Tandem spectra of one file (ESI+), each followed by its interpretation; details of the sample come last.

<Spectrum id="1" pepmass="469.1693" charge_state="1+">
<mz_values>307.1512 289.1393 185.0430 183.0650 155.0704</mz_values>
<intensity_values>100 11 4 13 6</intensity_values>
<ion>"C15H24NaO5+" "" "C6H10NaO5+" "C9H11O4+" "C8H11O3+"</ion>
</Spectrum>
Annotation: Ion C20H30NaO11+, likely [M+Na]+ of C20H30O11; structure open. This scan alone may not settle the call. tR 238 s.
Candidates for C20H30O11 [M+Na]+, with the chance of each: CCCCOC1C=C(CO)C2C(OC3OC(CO)C(O)C(O)C3O)OC=C(C(=O)O)C12, p=0.13; none of these, p=0.87

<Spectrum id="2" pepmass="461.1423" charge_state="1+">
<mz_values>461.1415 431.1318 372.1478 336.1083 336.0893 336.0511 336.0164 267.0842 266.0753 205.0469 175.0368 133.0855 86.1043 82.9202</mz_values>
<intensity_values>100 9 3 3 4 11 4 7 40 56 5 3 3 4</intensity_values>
<ion>"C21H26NaO10+ precursor" "C20H24NaO9+ loss of CH2O" "" "" "" "" "" "C11H16NaO6+" "C11H15NaO6+•" "C9H10NaO4+" "C8H8NaO3+" "C6H13O3+" "" ""</ion>
</Spectrum>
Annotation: Ion C21H26NaO10+, likely [M+Na]+ of C21H26O10; structure open. tR 234 s.
Candidates for C21H26O10 [M+Na]+, with the chance of each: COc1cc(C(=O)C(CO)Oc2c(OC)cc(C(O)C(O)CO)cc2OC)ccc1O (in silico), p=0.23; none of these, p=0.77

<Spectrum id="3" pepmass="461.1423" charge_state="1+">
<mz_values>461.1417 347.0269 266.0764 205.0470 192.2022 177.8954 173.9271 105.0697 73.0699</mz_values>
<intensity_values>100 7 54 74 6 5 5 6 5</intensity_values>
<ion>"C21H26NaO10+ precursor" "" "C11H15NaO6+•" "C9H10NaO4+" "" "" "" "C8H9+" ""</ion>
</Spectrum>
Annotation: Tentative composition C21H26NaO10+. tR 247 s.

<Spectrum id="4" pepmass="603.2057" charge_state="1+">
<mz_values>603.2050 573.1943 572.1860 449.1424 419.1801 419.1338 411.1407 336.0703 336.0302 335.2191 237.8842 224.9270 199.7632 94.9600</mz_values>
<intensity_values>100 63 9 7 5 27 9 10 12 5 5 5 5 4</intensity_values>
<ion>"C28H36NaO13+ precursor" "C27H34NaO12+ loss of CH2O" "C27H33NaO12+•" "" "" "" "C21H24NaO7+" "C12H16O11+•" "" "" "" "" "" ""</ion>
</Spectrum>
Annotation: Tentative composition C28H36NaO13+. tR 250 s.

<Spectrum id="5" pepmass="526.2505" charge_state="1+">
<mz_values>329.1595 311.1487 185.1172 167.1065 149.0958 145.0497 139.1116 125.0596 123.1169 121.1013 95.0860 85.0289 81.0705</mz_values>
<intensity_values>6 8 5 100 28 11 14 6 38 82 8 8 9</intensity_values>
<ion>"C16H25O7+" "" "C10H17O3+" "C10H15O2+" "C10H13O+" "C6H9O4+" "C9H15O+" "C7H9O2+" "C9H15+" "C9H13+" "C7H11+" "C4H5O2+" "C6H9+"</ion>
</Spectrum>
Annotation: Tentatively CC(=CCOC1OC(CO)C(O)C(O)C1O)CCC=C(C)C(=O)OC1OC(CO)C(O)C(O)C1O or a related isomer (C22H36O13, [M+NH4]+). tR 234 s.
Candidates for C22H36O13 [M+NH4]+, with the chance of each: CC(=CCOC1OC(CO)C(O)C(O)C1O)CCC=C(C)C(=O)OC1OC(CO)C(O)C(O)C1O, p=0.20; 6-O-Oleuropeoylsucrose, CC(C)(O)C1CC=C(C(=O)OCC2OC(OC3(CO)OC(CO)C(O)C3O)C(O)C(O)C2O)CC1, p=0.03; none of these, p=0.77

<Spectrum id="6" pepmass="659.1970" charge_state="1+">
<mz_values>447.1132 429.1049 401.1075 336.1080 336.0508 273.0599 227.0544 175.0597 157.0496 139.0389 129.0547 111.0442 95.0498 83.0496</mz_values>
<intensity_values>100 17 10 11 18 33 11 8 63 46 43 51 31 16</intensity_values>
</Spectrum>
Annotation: Ranked ion formulas (unconfirmed): C24H39N2O17S+ (92% of fragment height). Small ions: 129.0547 C6H9O3+, 111.0442 C6H7O2+, 95.0498 C6H7O+, 83.0496 C5H7O+. tR 235 s.

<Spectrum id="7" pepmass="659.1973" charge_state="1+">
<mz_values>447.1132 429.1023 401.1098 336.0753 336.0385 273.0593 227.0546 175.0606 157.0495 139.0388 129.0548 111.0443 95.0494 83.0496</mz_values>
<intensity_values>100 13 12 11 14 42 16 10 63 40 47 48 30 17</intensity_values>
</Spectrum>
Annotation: Ranked ion formulas (unconfirmed): C24H39N2O17S+ (100% of fragment height). Small ions: 129.0548 C6H9O3+, 111.0443 C6H7O2+, 95.0494 C6H7O+, 83.0496 C5H7O+. tR 242 s.

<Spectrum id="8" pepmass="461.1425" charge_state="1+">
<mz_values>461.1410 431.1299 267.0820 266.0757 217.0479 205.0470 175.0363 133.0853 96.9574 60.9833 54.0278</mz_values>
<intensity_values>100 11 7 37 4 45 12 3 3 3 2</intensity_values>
<ion>"C21H26NaO10+ precursor" "C20H24NaO9+ loss of CH2O" "" "C11H15NaO6+•" "C10H10NaO4+" "C9H10NaO4+" "C8H8NaO3+" "C6H13O3+" "" "" ""</ion>
</Spectrum>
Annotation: Ion C21H26NaO10+, likely [M+Na]+ of C21H26O10; structure open. tR 235 s.
Candidates for C21H26O10 [M+Na]+, with the chance of each: COc1cc(C(=O)C(CO)Oc2c(OC)cc(C(O)C(O)CO)cc2OC)ccc1O (in silico), p=0.23; none of these, p=0.77

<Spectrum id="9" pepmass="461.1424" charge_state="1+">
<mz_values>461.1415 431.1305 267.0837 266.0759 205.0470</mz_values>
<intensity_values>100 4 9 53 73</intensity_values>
<ion>"C21H26NaO10+ precursor" "C20H24NaO9+ loss of CH2O" "C11H16NaO6+" "C11H15NaO6+•" "C9H10NaO4+"</ion>
</Spectrum>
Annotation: Ion C21H26NaO10+, likely [M+Na]+ of C21H26O10; structure open. tR 243 s.
Candidates for C21H26O10 [M+Na]+, with the chance of each: COc1cc(C(=O)C(CO)Oc2c(OC)cc(C(O)C(O)CO)cc2OC)ccc1O (in silico), p=0.23; none of these, p=0.77

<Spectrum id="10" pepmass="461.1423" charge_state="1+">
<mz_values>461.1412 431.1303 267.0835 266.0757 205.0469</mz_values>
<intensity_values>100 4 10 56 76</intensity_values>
<ion>"C21H26NaO10+ precursor" "C20H24NaO9+ loss of CH2O" "C11H16NaO6+" "C11H15NaO6+•" "C9H10NaO4+"</ion>
</Spectrum>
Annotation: Ion C21H26NaO10+, likely [M+Na]+ of C21H26O10; structure open. tR 245 s.
Candidates for C21H26O10 [M+Na]+, with the chance of each: COc1cc(C(=O)C(CO)Oc2c(OC)cc(C(O)C(O)CO)cc2OC)ccc1O (in silico), p=0.23; none of these, p=0.77

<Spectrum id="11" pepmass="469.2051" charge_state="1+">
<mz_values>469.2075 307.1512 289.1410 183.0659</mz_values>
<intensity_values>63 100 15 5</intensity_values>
<ion>"C21H34NaO10+ precursor" "C15H24NaO5+" "C15H22NaO4+" "C9H11O4+"</ion>
</Spectrum>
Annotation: Tentatively CC(=CCC(COC1OC(CO)C(O)C(O)C1O)C(C)C(=O)O)CC1CC(C)C(=O)O1 or a related isomer (C21H34O10, [M+Na]+). tR 239 s.
Candidates for C21H34O10 [M+Na]+, with the chance of each: CC(=CCC(COC1OC(CO)C(O)C(O)C1O)C(C)C(=O)O)CC1CC(C)C(=O)O1, p=0.23; none of these, p=0.77

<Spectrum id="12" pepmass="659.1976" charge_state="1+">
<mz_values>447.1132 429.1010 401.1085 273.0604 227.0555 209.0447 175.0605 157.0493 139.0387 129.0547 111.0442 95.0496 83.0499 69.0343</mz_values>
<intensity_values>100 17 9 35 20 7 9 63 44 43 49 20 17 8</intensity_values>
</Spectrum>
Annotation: Ranked ion formulas (unconfirmed): C32H35O15+ (95% of fragment height). The first would be C32H34O15 as [M+H]+. Under C32H35O15+: fragments: 447.1132 C18H23O13+, 429.1010 C18H21O12+, 401.1085 C17H21O11+, 273.0604 C11H13O8+, 227.0555 C10H11O6+, 209.0447 C10H9O5+, 175.0605 C7H11O5+, 157.0493 C7H9O4+, 139.0387 C7H7O3+, 129.0547 C6H9O3+, 111.0442 C6H7O2+, 95.0496 C6H7O+, 83.0499 C5H7O+, 69.0343 C4H5O+. tR 245 s.

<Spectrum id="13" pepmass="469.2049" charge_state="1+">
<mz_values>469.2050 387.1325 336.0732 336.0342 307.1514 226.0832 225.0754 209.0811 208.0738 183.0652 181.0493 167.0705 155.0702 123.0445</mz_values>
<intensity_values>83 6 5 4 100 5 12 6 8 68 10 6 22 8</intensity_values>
<ion>"C21H34NaO10+ precursor" "" "" "" "C15H24NaO5+" "" "C11H13O5+" "C11H13O4+" "" "C9H11O4+" "C9H9O4+" "C9H11O3+" "C8H11O3+" "C7H7O2+"</ion>
</Spectrum>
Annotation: Ion C21H34NaO10+, likely [M+Na]+ of C21H34O10; structure open. This scan alone may not settle the call. tR 243 s.

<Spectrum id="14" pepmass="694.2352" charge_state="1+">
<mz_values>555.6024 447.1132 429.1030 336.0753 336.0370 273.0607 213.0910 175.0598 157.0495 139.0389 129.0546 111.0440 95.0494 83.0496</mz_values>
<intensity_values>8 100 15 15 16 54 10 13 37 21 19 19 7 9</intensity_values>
<ion>"" "C18H23O13+" "C18H21O12+" "" "C14H10NO9+" "C11H13O8+" "C14H13O2+" "C7H11O5+" "C7H9O4+" "C7H7O3+" "C6H9O3+" "C6H7O2+" "C6H7O+" "C5H7O+"</ion>
</Spectrum>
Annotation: Ion C32H40NO16+, likely [M+NH4]+ of C32H36O16; structure open. tR 244 s.

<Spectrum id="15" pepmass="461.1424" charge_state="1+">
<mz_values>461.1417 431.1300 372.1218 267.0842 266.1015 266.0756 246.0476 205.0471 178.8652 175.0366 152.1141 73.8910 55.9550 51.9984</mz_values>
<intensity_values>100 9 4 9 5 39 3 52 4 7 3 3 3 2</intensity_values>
<ion>"C21H26NaO10+ precursor" "C20H24NaO9+ loss of CH2O" "" "C11H16NaO6+" "" "C11H15NaO6+•" "" "C9H10NaO4+" "" "C8H8NaO3+" "" "" "" ""</ion>
</Spectrum>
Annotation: Ion C21H26NaO10+, likely [M+Na]+ of C21H26O10; structure open. tR 237 s.
Candidates for C21H26O10 [M+Na]+, with the chance of each: COc1cc(C(=O)C(CO)Oc2c(OC)cc(C(O)C(O)CO)cc2OC)ccc1O (in silico), p=0.23; none of these, p=0.77

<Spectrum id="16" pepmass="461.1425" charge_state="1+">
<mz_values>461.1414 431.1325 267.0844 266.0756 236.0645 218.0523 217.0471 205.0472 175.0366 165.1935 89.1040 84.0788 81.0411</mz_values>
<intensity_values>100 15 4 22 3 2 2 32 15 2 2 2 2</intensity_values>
<ion>"C21H26NaO10+ precursor" "C20H24NaO9+ loss of CH2O" "C11H16NaO6+" "C11H15NaO6+•" "" "" "C10H10NaO4+" "C9H10NaO4+" "C8H8NaO3+" "" "" "" ""</ion>
</Spectrum>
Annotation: Ion C21H26NaO10+, likely [M+Na]+ of C21H26O10; structure open. tR 236 s.
Candidates for C21H26O10 [M+Na]+, with the chance of each: COc1cc(C(=O)C(CO)Oc2c(OC)cc(C(O)C(O)CO)cc2OC)ccc1O (in silico), p=0.10; none of these, p=0.90

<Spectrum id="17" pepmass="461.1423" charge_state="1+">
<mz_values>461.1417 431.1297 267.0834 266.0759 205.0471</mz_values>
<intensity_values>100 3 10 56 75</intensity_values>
<ion>"C21H26NaO10+ precursor" "C20H24NaO9+ loss of CH2O" "C11H16NaO6+" "C11H15NaO6+•" "C9H10NaO4+"</ion>
</Spectrum>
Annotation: Ion C21H26NaO10+, likely [M+Na]+ of C21H26O10; structure open. tR 242 s.
Candidates for C21H26O10 [M+Na]+, with the chance of each: COc1cc(C(=O)C(CO)Oc2c(OC)cc(C(O)C(O)CO)cc2OC)ccc1O (in silico), p=0.23; none of these, p=0.77

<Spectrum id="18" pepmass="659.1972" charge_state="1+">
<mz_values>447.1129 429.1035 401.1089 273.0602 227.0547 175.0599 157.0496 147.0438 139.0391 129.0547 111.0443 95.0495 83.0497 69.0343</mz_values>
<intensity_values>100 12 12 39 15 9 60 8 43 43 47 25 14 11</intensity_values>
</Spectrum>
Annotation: Ranked ion formulas (unconfirmed): C32H35O15+ (93% of fragment height). The first would be C32H34O15 as [M+H]+. Under C32H35O15+: main product ions: 447.1129 C18H23O13+, 429.1035 C18H21O12+, 401.1089 C17H21O11+, 273.0602 C11H13O8+, 227.0547 C10H11O6+, 175.0599 C7H11O5+, 157.0496 C7H9O4+, 147.0438 C9H7O2+, 139.0391 C7H7O3+, 129.0547 C6H9O3+, 111.0443 C6H7O2+, 95.0495 C6H7O+, 83.0497 C5H7O+, 69.0343 C4H5O+. tR 243 s.

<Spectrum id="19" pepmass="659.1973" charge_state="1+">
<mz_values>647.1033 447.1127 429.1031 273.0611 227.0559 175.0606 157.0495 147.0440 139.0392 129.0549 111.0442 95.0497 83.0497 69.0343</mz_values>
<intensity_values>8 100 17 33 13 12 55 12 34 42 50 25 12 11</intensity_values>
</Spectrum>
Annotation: Ranked ion formulas (unconfirmed): C32H35O15+ (90% of fragment height). The first would be C32H34O15 as [M+H]+. Under C32H35O15+: fragments: 447.1127 C18H23O13+, 429.1031 C18H21O12+, 273.0611 C11H13O8+, 227.0559 C10H11O6+, 175.0606 C7H11O5+, 157.0495 C7H9O4+, 147.0440 C9H7O2+, 139.0392 C7H7O3+, 129.0549 C6H9O3+, 111.0442 C6H7O2+, 95.0497 C6H7O+, 83.0497 C5H7O+, 69.0343 C4H5O+. tR 239 s.

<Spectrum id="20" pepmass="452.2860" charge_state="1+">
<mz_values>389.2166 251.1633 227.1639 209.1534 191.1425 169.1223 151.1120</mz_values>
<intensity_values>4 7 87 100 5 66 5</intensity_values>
<ion>"C19H33O8+ loss of C2H9NO" "" "C13H23O3+" "C13H21O2+" "C13H19O+" "C10H17O2+" "C10H15O+"</ion>
</Spectrum>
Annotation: Tentative composition C21H42NO9+. tR 252 s.

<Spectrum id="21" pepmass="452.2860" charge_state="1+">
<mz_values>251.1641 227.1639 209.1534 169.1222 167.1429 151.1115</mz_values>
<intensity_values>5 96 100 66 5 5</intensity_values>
<ion>"" "C13H23O3+" "C13H21O2+" "C10H17O2+" "C11H19O+" "C10H15O+"</ion>
</Spectrum>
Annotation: Tentative composition C21H42NO9+. tR 253 s.

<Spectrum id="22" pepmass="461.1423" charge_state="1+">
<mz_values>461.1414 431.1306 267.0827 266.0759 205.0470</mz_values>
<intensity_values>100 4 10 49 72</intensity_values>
<ion>"C21H26NaO10+ precursor" "C20H24NaO9+ loss of CH2O" "" "C11H15NaO6+•" "C9H10NaO4+"</ion>
</Spectrum>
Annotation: Ion C21H26NaO10+, likely [M+Na]+ of C21H26O10; structure open. tR 246 s.
Candidates for C21H26O10 [M+Na]+, with the chance of each: COc1cc(C(=O)C(CO)Oc2c(OC)cc(C(O)C(O)CO)cc2OC)ccc1O (in silico), p=0.23; none of these, p=0.77

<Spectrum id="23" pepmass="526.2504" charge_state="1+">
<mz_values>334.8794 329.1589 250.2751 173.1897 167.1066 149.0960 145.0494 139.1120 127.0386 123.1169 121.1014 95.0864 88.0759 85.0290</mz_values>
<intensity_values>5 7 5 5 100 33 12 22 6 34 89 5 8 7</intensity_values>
<ion>"" "C16H25O7+" "" "C11H25O+" "C10H15O2+" "C10H13O+" "C6H9O4+" "C9H15O+" "C6H7O3+" "C9H15+" "C9H13+" "C7H11+" "" "C4H5O2+"</ion>
</Spectrum>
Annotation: Tentatively CC(=CCOC1OC(CO)C(O)C(O)C1O)CCC=C(C)C(=O)OC1OC(CO)C(O)C(O)C1O or a related isomer (C22H36O13, [M+NH4]+). tR 235 s.
Candidates for C22H36O13 [M+NH4]+, with the chance of each: CC(=CCOC1OC(CO)C(O)C(O)C1O)CCC=C(C)C(=O)OC1OC(CO)C(O)C(O)C1O, p=0.20; 6-O-Oleuropeoylsucrose, CC(C)(O)C1CC=C(C(=O)OCC2OC(OC3(CO)OC(CO)C(O)C3O)C(O)C(O)C2O)CC1, p=0.03; none of these, p=0.77

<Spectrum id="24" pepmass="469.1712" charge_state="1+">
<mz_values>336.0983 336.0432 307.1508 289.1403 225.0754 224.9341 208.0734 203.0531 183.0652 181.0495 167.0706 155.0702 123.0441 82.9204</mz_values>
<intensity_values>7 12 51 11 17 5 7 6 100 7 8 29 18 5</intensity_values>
<ion>"" "" "" "" "C11H13O5+" "" "" "" "C9H11O4+" "C9H9O4+" "C9H11O3+" "C8H11O3+" "C7H7O2+" ""</ion>
</Spectrum>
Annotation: Ion C22H29O11+, likely [M+H]+ of C22H28O11; structure open. This scan alone may not settle the call. tR 247 s.
Candidates for C22H28O11 [M+H]+, with the chance of each: COc1cc(C(=O)C(CO)Oc2c(OC)cc(C(O)C(O)CO)cc2OC)cc(OC)c1O (in silico), p=0.12; none of these, p=0.88

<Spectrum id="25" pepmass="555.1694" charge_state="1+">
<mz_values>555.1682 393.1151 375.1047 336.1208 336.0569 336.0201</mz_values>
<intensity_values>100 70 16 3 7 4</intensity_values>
<ion>"C23H32NaO14+ precursor" "C17H22NaO9+" "C17H20NaO8+" "" "" ""</ion>
</Spectrum>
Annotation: Tentative composition C23H32NaO14+. tR 240 s.

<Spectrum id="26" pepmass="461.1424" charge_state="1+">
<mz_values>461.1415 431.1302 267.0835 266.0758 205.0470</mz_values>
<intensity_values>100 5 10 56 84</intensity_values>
<ion>"C21H26NaO10+ precursor" "C20H24NaO9+ loss of CH2O" "C11H16NaO6+" "C11H15NaO6+•" "C9H10NaO4+"</ion>
</Spectrum>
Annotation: Ion C21H26NaO10+, likely [M+Na]+ of C21H26O10; structure open. tR 244 s.
Candidates for C21H26O10 [M+Na]+, with the chance of each: COc1cc(C(=O)C(CO)Oc2c(OC)cc(C(O)C(O)CO)cc2OC)ccc1O (in silico), p=0.23; none of these, p=0.77

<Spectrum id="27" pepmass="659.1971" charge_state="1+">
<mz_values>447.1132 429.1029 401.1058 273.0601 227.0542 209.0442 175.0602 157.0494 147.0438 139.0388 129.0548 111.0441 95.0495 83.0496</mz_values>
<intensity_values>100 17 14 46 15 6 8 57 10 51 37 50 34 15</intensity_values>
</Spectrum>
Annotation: Ranked ion formulas (unconfirmed): C32H35O15+ (85% of fragment height). The first would be C32H34O15 as [M+H]+. Under C32H35O15+: main product ions: 447.1132 C18H23O13+, 429.1029 C18H21O12+, 273.0601 C11H13O8+, 227.0542 C10H11O6+, 209.0442 C10H9O5+, 175.0602 C7H11O5+, 157.0494 C7H9O4+, 147.0438 C9H7O2+, 139.0388 C7H7O3+, 129.0548 C6H9O3+, 111.0441 C6H7O2+, 95.0495 C6H7O+, 83.0496 C5H7O+. tR 236 s.

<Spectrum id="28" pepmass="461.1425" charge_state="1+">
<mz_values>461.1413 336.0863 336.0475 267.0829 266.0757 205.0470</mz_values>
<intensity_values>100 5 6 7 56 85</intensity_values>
<ion>"C21H26NaO10+ precursor" "" "" "C11H16NaO6+" "C11H15NaO6+•" "C9H10NaO4+"</ion>
</Spectrum>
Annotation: Ion C21H26NaO10+, likely [M+Na]+ of C21H26O10; structure open. tR 241 s.
Candidates for C21H26O10 [M+Na]+, with the chance of each: COc1cc(C(=O)C(CO)Oc2c(OC)cc(C(O)C(O)CO)cc2OC)ccc1O (in silico), p=0.23; none of these, p=0.77

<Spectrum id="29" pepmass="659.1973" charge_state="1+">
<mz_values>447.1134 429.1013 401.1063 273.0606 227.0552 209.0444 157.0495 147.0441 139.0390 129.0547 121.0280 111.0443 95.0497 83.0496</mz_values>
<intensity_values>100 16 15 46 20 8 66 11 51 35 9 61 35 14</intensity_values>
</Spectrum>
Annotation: Ranked ion formulas (unconfirmed): C32H35O15+ (95% of fragment height). The first would be C32H34O15 as [M+H]+. Under C32H35O15+: peaks explained: 447.1134 C18H23O13+, 429.1013 C18H21O12+, 401.1063 C17H21O11+, 273.0606 C11H13O8+, 227.0552 C10H11O6+, 209.0444 C10H9O5+, 157.0495 C7H9O4+, 147.0441 C9H7O2+, 139.0390 C7H7O3+, 129.0547 C6H9O3+, 121.0280 C7H5O2+, 111.0443 C6H7O2+, 95.0497 C6H7O+, 83.0496 C5H7O+. tR 236 s.

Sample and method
Source: Rumex scutatus
Instrument: Orbitrap Fusion
Material: stem
Setting: botanical garden, adult live plants
Study: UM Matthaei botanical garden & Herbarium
Keywords: Plant peptides
